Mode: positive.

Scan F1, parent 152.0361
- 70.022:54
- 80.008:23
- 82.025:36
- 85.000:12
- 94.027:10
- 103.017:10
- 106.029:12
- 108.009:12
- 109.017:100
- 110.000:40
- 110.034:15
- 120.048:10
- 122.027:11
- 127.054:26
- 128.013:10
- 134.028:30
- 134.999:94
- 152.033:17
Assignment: Unknown. Observed at 0.3 min.

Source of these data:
Organism: Paenibacillus
Mass spectrometer: impact HD
Material: bacterial culture extract
Time: 96 h
Medium: Nutrient Broth
Treatment: coffee extract
Dataset: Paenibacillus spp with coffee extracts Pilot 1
